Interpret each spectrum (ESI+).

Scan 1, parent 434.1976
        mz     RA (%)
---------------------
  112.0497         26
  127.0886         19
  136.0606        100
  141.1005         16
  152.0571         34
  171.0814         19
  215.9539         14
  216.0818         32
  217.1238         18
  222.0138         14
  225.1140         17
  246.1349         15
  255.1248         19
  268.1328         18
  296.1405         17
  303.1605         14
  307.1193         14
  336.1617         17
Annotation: Low-mass fragments fit 112.0497 C4H6N3O+. No confident formula. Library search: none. RT = 3.1 min

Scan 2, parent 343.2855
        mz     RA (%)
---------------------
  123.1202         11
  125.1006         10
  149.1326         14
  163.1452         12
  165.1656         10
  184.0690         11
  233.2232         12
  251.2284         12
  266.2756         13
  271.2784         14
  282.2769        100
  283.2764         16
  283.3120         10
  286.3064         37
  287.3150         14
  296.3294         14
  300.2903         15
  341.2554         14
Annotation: No confident formula. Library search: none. RT = 7.8 min

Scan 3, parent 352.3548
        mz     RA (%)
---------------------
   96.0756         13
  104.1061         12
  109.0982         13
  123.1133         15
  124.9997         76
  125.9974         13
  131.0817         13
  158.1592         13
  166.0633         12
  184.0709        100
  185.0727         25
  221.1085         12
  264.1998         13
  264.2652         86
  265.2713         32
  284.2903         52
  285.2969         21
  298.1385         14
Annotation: Low-mass fragments fit 104.1061 C5H14NO+. No confident formula. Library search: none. RT = 9.8 min

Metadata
Organism or sample type: Homo sapiens
Instrument: maXis
Sample: clinical group: cystic fibrosis; treatment: culture in medium at set pH; dose: pH 8; material: cystic fibrosis sputum
Dataset: WinCF pH Experiment Dec 2015
